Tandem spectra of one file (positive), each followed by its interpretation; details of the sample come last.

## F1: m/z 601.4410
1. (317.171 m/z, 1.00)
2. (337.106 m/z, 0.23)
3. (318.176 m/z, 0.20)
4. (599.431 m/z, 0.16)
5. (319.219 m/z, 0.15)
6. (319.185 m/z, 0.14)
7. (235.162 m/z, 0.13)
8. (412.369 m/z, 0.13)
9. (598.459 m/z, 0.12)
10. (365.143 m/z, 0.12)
Ion formula probably C37H61O6+. A better scan would help confirm this. Much of the strong signal is not assigned to this ion. Retention time: 641 s.

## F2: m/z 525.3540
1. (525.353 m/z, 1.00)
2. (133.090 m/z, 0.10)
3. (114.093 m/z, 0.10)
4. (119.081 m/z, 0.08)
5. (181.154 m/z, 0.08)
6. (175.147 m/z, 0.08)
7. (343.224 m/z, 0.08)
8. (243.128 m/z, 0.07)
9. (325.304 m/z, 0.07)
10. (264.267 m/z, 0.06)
Ion formula probably C31H50NaO5+. A better scan would help confirm this. Retention time: 644 s.

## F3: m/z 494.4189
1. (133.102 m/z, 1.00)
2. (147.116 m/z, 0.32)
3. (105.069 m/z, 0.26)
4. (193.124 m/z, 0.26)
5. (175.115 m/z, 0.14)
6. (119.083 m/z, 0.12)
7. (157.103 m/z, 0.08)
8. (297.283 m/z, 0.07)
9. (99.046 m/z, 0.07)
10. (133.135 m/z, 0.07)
Ion formula probably C30H56NO4+. This ion alone may not settle the call. Retention time: 646 s.

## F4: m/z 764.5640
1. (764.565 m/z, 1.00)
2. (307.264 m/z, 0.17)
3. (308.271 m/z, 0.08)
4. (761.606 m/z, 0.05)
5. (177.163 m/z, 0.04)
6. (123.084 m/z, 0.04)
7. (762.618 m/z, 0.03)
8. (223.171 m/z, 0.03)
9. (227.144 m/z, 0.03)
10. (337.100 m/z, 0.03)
Tentatively the lipid HexCer 36:2;O3 (C42H79NO9, [M+Na]+). This ion alone may not settle the call. Retention time: 648 s.
Peak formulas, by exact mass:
  177.163 C13H21+
  307.264 C20H35O2+
  764.565 C42H79NNaO9+ (precursor)

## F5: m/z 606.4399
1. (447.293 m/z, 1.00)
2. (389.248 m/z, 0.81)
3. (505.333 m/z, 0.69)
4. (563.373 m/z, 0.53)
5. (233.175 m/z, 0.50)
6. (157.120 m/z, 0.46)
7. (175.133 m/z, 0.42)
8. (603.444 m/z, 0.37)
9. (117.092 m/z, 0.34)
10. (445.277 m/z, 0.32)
No annotation. Retention time: 651 s.

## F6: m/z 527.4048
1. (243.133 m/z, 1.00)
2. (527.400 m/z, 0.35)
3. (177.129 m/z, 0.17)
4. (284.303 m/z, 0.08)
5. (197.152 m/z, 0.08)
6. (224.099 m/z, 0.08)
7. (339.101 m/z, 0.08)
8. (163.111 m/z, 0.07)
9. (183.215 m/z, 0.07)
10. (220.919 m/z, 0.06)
By mass alone: 163.111 C11H15O+. Retention time: 651 s.

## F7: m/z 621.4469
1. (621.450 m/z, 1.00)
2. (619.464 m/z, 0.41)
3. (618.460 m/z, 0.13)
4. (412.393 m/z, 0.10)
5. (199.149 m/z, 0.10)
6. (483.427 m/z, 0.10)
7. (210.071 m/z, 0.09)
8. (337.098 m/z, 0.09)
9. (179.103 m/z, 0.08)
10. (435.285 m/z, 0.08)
Ion formula probably C38H62NaO5+. This ion alone may not settle the call. Retention time: 654 s.

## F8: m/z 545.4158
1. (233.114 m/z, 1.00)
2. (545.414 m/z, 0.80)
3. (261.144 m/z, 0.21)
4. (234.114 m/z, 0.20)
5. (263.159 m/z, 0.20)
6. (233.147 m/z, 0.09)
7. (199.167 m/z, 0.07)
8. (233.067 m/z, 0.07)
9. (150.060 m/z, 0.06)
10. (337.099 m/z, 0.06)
Ion C32H58NaO5+, likely [M+Na]+ of C32H58O5; structure open. A better scan would help confirm this. Retention time: 658 s.
Peak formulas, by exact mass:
  233.114 C12H18NaO3+
  545.414 C32H58NaO5+ (precursor)

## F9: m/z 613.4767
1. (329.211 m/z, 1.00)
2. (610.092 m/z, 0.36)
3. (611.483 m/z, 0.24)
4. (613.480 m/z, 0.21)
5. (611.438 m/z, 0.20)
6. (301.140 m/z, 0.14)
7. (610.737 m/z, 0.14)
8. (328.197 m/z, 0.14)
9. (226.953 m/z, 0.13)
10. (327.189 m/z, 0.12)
No annotation. Retention time: 659 s.

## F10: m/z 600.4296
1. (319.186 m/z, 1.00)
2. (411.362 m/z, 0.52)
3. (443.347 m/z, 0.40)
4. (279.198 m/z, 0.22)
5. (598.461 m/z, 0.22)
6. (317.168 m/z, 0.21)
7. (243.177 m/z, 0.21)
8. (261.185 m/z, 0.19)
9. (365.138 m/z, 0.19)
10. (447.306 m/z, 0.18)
No annotation. Retention time: 661 s.

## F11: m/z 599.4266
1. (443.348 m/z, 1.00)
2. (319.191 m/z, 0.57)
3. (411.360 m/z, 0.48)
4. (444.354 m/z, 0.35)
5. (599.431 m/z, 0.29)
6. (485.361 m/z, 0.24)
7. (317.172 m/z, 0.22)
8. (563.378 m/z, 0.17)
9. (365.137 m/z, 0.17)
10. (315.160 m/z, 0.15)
Ion formula probably C35H60NaO6+. Retention time: 662 s.
Peak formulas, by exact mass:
  317.172 C17H26NaO4+
  319.191 C19H27O4+
  443.348 C27H48NaO3+ (loss of C8H12O3)
  599.431 C35H60NaO6+ (precursor)

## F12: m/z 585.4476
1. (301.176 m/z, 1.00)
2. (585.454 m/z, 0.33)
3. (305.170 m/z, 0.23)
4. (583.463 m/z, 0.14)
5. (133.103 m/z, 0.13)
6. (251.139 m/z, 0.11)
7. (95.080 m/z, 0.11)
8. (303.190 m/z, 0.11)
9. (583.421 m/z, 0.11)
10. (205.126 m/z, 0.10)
Ion formula probably C37H61O5+. A better scan would help confirm this. Much of the strong signal is not assigned to this ion. Retention time: 667 s.

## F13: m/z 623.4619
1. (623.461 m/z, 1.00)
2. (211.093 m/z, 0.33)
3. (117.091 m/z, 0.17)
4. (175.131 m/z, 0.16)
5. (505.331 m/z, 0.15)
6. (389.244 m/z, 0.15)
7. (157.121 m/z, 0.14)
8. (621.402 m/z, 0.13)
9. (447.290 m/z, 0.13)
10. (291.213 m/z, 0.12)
Ion formula probably C38H64NaO5+. This ion alone may not settle the call. Retention time: 668 s.

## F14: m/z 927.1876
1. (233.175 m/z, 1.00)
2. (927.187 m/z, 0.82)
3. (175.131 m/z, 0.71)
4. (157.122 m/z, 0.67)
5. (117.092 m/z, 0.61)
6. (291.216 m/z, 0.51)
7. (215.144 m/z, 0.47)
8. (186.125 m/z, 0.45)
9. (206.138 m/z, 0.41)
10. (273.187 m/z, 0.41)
By mass alone: 157.122 C9H17O2+. Retention time: 670 s.

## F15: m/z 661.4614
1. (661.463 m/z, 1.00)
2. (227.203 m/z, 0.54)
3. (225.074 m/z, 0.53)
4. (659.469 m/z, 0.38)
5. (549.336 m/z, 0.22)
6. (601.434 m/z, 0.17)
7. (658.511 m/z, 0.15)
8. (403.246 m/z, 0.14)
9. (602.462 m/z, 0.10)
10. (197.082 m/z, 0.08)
No confident match or formula. Retention time: 672 s.

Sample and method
Sample origin: Homo sapiens
Instrument: maXis
Study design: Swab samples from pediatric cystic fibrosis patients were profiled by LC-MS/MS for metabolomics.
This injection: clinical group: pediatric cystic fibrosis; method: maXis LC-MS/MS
Title: Pediatric CF samples
